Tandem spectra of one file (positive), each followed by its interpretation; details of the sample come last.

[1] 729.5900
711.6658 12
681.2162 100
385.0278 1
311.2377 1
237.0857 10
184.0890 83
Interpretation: Best ion formula, uncertain: C41H82N2O6P+. Some main peaks are unassigned, so the spectrum may be mixed. RT 1111 s.

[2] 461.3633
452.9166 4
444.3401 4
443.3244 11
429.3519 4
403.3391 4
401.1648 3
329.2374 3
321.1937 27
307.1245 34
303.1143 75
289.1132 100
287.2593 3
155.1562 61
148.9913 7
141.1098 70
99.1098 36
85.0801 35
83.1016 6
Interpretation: Best ion formula, uncertain: C29H49O4+. A better scan would help confirm this. Some main peaks are unassigned, so the spectrum may be mixed. RT 1145 s.

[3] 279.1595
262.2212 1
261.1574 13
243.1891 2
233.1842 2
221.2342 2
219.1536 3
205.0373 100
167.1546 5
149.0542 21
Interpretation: The ion is C16H23O4+. A better scan would help confirm this. Some main peaks are unassigned, so the spectrum may be mixed. RT 1129 s.

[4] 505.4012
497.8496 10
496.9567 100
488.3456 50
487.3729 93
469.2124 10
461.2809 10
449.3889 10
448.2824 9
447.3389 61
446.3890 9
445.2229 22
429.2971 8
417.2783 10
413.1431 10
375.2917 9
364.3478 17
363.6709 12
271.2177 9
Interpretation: Best ion formula, uncertain: C30H53N2O4+. A better scan would help confirm this. RT 1237 s.

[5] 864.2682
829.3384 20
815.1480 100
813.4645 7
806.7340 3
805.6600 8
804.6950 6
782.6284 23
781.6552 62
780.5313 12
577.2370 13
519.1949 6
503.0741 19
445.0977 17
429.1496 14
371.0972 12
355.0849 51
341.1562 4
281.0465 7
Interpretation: Likely siloxane background ion. A better scan would help confirm this. Estimated probability 0.93. RT 1125 s.

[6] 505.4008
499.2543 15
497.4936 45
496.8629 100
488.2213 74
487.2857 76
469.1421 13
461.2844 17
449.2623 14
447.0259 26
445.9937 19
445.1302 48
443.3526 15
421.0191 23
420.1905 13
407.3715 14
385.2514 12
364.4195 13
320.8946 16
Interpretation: Best ion formula, uncertain: C30H53N2O4+. A better scan would help confirm this. RT 1178 s.

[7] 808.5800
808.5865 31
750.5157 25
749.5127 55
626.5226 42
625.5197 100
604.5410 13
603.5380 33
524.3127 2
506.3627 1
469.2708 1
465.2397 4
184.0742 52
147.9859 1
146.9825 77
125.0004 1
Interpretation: The ion is C44H84NNaO8P+. Estimated probability 0.95. RT 1240 s.
Peak assignments: 808.5865 = C44H84NNaO8P+ precursor; 749.5127 = C41H75NaO8P+ (loss of C3H9N); 465.2397 = C23H39NaO6P+; 146.9825 = C2H5NaO4P+

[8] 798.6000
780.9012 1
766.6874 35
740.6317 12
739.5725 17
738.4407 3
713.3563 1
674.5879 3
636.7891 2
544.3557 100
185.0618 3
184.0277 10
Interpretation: The ion is C45H85NO8P+. A better scan would help confirm this. RT 1149 s.

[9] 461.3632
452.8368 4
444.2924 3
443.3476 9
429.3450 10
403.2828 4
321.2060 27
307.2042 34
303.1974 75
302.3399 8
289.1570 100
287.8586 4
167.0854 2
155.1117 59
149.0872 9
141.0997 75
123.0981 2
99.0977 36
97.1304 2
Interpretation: Best ion formula, uncertain: C29H49O4+. Some main peaks are unassigned, so the spectrum may be mixed. RT 1087 s.

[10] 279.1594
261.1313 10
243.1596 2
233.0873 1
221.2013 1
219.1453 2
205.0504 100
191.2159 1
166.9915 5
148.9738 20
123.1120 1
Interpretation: The ion is C16H23O4+. A better scan would help confirm this. Some main peaks are unassigned, so the spectrum may be mixed. RT 1084 s.

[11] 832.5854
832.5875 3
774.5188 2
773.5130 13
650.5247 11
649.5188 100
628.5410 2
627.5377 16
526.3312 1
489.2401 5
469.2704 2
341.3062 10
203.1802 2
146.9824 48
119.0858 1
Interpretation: Tentatively the lipid PC 38:4 (C46H84NO8P, [M+Na]+). Estimated probability 0.50. RT 1226 s.
Peak assignments: 832.5875 = C46H84NNaO8P+ precursor; 773.5130 = C43H75NaO8P+ (loss of C3H9N); 627.5377 = C41H71O4+; 489.2401 = C25H39NaO6P+; 341.3062 = C21H41O3+; 146.9824 = C2H5NaO4P+

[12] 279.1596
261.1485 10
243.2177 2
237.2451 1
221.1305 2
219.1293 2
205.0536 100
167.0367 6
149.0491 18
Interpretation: The ion is C16H23O4+. A better scan would help confirm this. Some main peaks are unassigned, so the spectrum may be mixed. RT 1166 s.

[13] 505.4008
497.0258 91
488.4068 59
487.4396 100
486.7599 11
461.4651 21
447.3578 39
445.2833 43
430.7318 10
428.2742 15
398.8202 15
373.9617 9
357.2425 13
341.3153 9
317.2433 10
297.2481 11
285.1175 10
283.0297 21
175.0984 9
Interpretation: Best ion formula, uncertain: C30H53N2O4+. A better scan would help confirm this. RT 1128 s.

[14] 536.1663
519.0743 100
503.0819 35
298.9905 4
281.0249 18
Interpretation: Likely siloxane background ion. A better scan would help confirm this. Estimated probability 0.93. RT 1111 s.

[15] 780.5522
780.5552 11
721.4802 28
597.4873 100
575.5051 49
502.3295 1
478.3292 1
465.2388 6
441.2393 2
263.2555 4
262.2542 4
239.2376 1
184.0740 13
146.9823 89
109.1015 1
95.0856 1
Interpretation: Ion C42H80NNaO8P+, likely [M+Na]+ of C42H80NO8P; structure open. Estimated probability 0.83. RT 1134 s.
Peak assignments: 780.5552 = C42H80NNaO8P+ precursor; 721.4802 = C39H71NaO8P+ (loss of C3H9N); 575.5051 = C37H67O4+; 465.2388 = C23H39NaO6P+; 146.9823 = C2H5NaO4P+

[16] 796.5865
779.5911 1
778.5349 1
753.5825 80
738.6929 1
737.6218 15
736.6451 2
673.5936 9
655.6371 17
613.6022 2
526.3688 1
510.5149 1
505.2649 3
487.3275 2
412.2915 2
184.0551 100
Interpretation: The ion is C45H83NO8P+. A better scan would help confirm this. RT 1173 s.

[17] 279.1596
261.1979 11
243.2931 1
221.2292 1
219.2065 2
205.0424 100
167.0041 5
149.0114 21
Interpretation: The ion is C16H23O4+. A better scan would help confirm this. Some main peaks are unassigned, so the spectrum may be mixed. RT 1187 s.

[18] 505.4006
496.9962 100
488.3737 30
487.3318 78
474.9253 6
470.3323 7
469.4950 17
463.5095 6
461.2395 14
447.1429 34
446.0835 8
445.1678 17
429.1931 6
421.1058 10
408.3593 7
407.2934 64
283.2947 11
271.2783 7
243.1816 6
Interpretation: Best ion formula, uncertain: C30H53N2O4+. A better scan would help confirm this. RT 1154 s.

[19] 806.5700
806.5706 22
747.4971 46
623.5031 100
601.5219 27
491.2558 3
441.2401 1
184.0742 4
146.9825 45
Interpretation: Best ion formula, uncertain: C44H82NNaO8P+. Likely class: Glycerophospholipids. A better scan would help confirm this. Estimated probability 0.73. RT 1160 s.
Peak assignments: 806.5706 = C44H82NNaO8P+ precursor; 747.4971 = C41H73NaO8P+ (loss of C3H9N); 601.5219 = C39H69O4+; 146.9825 = C2H5NaO4P+

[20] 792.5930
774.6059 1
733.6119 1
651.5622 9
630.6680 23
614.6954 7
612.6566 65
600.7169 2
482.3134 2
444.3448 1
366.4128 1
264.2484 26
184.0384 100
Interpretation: The ion is C46H83NO7P+. A better scan would help confirm this. Some main peaks are unassigned, so the spectrum may be mixed. RT 1158 s.

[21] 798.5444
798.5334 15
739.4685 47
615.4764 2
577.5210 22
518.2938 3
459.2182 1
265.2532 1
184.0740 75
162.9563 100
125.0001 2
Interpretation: Ion C42H82KNO8P+, likely [M+K]+ of C42H82NO8P; structure open. Estimated probability 0.88. RT 1218 s.
Peak assignments: 798.5334 = C42H82KNO8P+ precursor; 739.4685 = C39H73KO8P+ (loss of C3H9N); 577.5210 = C37H69O4+; 162.9563 = C2H5KO4P+

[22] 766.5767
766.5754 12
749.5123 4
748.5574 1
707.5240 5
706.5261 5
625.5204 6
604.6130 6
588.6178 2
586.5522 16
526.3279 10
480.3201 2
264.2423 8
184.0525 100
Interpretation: Best ion formula, uncertain: C44H81NO7P+. A better scan would help confirm this. Estimated probability 0.63. RT 1168 s.
Peak assignments: 766.5754 = C44H81NO7P+ precursor; 625.5204 = C41H69O4+ (loss of C3H12NO3P)

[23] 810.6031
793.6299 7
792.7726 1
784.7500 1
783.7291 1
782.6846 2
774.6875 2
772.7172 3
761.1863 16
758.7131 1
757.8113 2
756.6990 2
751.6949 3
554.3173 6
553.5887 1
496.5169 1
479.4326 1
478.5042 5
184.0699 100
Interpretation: The ion is C46H85NO8P+. RT 1203 s.

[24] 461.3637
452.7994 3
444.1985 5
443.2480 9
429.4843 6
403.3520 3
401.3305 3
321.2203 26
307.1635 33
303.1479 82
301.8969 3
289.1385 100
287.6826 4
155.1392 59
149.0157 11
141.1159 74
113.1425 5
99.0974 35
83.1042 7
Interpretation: The ion is C29H49O4+. A better scan would help confirm this. Some main peaks are unassigned, so the spectrum may be mixed. RT 1195 s.

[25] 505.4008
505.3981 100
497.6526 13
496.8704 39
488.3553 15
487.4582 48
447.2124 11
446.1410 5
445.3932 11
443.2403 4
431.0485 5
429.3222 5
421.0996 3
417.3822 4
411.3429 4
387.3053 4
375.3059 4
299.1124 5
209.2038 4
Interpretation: Best ion formula, uncertain: C30H53N2O4+. A better scan would help confirm this. RT 1098 s.

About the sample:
Sample origin: Homo sapiens
Mass spectrometer: LTQ Velos ETD
Study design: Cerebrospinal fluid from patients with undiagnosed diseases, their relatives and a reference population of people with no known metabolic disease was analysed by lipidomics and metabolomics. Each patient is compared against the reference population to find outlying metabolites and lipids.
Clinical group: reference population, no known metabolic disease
Method: LC-MS/MS lipidomics, positive mode
Material: cerebrospinal fluid
Title: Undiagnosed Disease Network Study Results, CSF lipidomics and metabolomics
